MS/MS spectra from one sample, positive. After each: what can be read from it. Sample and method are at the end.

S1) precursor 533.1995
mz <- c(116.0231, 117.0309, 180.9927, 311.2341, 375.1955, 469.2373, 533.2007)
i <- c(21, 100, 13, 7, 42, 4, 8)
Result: Likely formula C26H38O6S2 ([M+Na]+, ion C26H38NaO6S2+). Observed at 20.2 min.
Structure candidates for C26H38O6S2 [M+Na]+, most likely first: CCCCCCCCCCCCCC(S(=O)(=O)Oc1ccccc1)S(=O)(=O)Oc1ccccc1 (in silico), p=0.14 | something else, p=0.86
Peak assignments: 116.0231 C6H5NaO+• | 117.0309 C6H6NaO+ | 180.9927 C6H6NaO3S+ | 311.2341 C20H32NaO+ | 469.2373 C26H38NaO4S+ (loss of O2S) | 533.2007 C26H38NaO6S2+ (precursor)

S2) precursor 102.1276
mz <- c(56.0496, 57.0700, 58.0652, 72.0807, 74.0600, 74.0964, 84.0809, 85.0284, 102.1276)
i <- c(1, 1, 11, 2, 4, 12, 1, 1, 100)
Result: [M+H]+ of C6H15N, probably Triethylamine, CCN(CC)CC. Class: Organonitrogen compounds. Observed at 20.2 min.
Structure candidates for C6H15N [M+H]+, most likely first: Triethylamine, CCN(CC)CC, p=0.75 | something else, p=0.25
Peak assignments: 57.0700 C4H9+ (loss of C2H7N) | 58.0652 C3H8N+ (loss of C3H8) | 72.0807 C4H10N+ (loss of C2H6) | 74.0964 C4H12N+ (loss of C2H4) | 102.1276 C6H16N+ (precursor)

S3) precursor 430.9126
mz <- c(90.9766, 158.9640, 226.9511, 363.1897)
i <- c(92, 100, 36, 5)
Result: Likely inorganic or metal-containing ion. Observed at 20.2 min.

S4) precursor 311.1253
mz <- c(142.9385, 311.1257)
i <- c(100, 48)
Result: Best ion formula, uncertain: C17H20NaO4+. This ion alone may not settle the call. Some main peaks are unassigned, so the spectrum may be mixed. Observed at 20.3 min.

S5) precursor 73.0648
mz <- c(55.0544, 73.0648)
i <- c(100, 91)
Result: Likely formula C4H8O ([M+H]+, ion C4H9O+). Class: Organooxygen compounds. Observed at 20.3 min.
Structure candidates for C4H8O [M+H]+, most likely first: Butanone, CCC(C)=O, p=0.47 | 2-methylpropanal, CC(C)C=O, p=0.11 | something else, p=0.42
Peak assignments: 55.0544 C4H7+ (loss of H2O) | 73.0648 C4H9O+ (precursor)

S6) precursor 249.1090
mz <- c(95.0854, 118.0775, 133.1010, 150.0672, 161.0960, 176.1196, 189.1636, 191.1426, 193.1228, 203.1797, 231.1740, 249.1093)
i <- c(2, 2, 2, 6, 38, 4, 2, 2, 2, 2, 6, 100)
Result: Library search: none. Tentative formulas, best first: C12H16F3O2+ 0.09. Low-mass fragments fit 95.0854 C7H11+. Observed at 20.3 min.

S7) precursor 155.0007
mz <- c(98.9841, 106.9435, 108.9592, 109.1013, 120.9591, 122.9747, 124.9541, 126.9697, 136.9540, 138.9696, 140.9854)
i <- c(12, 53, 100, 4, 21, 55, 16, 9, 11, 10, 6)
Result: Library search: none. No confident formula. Precursor loses CH4O to 122.9747, C2H6O to 108.9592. Observed at 20.3 min.

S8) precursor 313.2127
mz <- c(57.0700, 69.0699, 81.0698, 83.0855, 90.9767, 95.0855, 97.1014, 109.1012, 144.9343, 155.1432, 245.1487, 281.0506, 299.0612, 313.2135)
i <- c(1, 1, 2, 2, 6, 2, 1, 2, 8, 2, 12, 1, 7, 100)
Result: Best ion formula, uncertain: C19H30NaO2+. May be an in-source fragment. Observed at 20.3 min.

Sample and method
Acquired on: Q Exactive HF
Extract: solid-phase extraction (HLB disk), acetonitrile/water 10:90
Method: LC-HRMS Q Exactive HF, positive mode
Setting: river, Luxembourg monitoring
Material: river surface water
Data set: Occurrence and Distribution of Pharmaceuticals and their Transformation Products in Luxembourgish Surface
